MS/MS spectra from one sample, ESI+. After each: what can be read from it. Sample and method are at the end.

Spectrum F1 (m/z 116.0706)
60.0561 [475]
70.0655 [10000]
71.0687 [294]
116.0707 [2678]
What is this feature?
Tentatively Proline, O=C(O)C1CCCN1 or a related isomer (C5H9NO2, [M+H]+). Class: Carboxylic acids and derivatives. Estimated probability 0.55. Retention time: 0.2 min.
Possible structures for C5H9NO2 [M+H]+ (probability): Proline, O=C(O)C1CCCN1, p=0.46 | not listed, p=0.54
Annotated peaks: 116.0707 precursor | 70.0655 C4H8N+ (loss of CH2O2)

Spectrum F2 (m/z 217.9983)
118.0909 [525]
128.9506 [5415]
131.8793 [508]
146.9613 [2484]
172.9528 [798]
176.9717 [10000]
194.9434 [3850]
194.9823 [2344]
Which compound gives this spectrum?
Likely inorganic or metal-containing ion. Estimated probability 0.80. Retention time: 0.1 min.

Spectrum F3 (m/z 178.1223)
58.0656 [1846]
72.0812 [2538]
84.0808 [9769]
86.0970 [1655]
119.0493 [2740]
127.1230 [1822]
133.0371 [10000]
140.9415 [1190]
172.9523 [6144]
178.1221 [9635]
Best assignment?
Ion C11H16NO+, likely [M+H]+ of C11H15NO; structure open. Estimated probability 0.74. Retention time: 0.2 min.
Possible structures for C11H15NO [M+H]+ (probability): 4-phenoxypiperidine, c1ccc(OC2CCNCC2)cc1, p=0.05 | 3-ethyl-3-phenoxyazetidine, CCC1(Oc2ccccc2)CNC1, p=0.04 | C=CNC(C)COc1ccccc1 (in silico), p=0.03 | not listed, p=0.88
Annotated peaks: 178.1221 precursor | 119.0493 C8H7O+ (loss of C3H9N) | 86.0970 C5H12N+ (loss of C6H4O) | 84.0808 C5H10N+ (loss of C6H6O) | 72.0812 C4H10N+ | 58.0656 C3H8N+

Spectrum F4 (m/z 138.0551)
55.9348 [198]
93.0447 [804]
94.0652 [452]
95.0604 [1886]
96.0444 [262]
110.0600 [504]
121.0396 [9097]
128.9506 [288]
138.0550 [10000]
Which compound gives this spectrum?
Best ion formula, uncertain: C7H8NO2+. Much of the strong signal is not assigned to this ion. Retention time: 0.3 min.

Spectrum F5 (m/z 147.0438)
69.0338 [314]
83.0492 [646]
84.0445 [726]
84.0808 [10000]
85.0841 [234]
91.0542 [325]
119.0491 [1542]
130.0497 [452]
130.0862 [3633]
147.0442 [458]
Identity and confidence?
Precursor loses CO to 119.0491. Small ions: 84.0808 C5H10N+, 84.0445 C4H6NO+, 83.0492 C5H7O+. Often a marker: 84.0808 (lysine or pipecolate immonium); isomers are possible. No formula scored well. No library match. Retention time: 0.4 min.

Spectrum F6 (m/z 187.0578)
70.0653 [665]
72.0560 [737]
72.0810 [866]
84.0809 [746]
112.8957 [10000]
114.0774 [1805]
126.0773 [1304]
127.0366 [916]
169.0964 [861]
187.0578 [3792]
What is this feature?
No formula scored well. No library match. Retention time: 0.3 min.

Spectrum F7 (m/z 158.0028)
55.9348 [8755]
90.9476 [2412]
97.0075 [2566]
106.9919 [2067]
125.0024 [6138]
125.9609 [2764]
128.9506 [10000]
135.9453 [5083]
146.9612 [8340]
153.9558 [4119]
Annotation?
Likely inorganic or metal-containing ion. Estimated probability 0.80. Retention time: 0.2 min.

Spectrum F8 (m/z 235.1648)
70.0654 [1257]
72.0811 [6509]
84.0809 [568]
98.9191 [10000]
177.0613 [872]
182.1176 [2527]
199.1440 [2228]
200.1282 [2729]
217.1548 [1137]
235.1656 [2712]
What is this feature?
Ion C10H23N2O4+, likely [M+H]+ of C10H22N2O4; structure open. Class: Organooxygen compounds. Estimated probability 0.94. Retention time: 0.2 min.
Possible structures for C10H22N2O4 [M+H]+ (probability): CC(O)C(O)C(O)C(=O)CNCCCCN (in silico), p=0.06 | CC1OC(O)C(NCCCCN)C(O)C1O (in silico), p=0.06 | CC1OC(NCCCCN)C(O)C(O)C1O (in silico), p=0.03 | not listed, p=0.85
Annotated peaks: 235.1656 precursor | 217.1548 C10H21N2O3+ (loss of H2O) | 200.1282 C10H18NO3+ (loss of H2O + NH3) | 199.1440 C10H19N2O2+ (loss of 2 H2O) | 182.1176 C10H16NO2+ (loss of 2 H2O + NH3) | 84.0809 C5H10N+ | 72.0811 C4H10N+ | 70.0654 C4H8N+

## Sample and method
Sample origin: Homo sapiens
Acquired on: Q Exactive
Study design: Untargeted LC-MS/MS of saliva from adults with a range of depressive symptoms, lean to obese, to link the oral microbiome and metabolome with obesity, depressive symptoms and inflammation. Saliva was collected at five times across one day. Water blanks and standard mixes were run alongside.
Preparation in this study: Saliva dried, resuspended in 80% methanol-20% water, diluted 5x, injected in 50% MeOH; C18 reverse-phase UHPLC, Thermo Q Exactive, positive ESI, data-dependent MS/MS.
Run details: material: saliva; time: 16:00 h; extract: 80% methanol
Title: SEED - Saliva Dataset
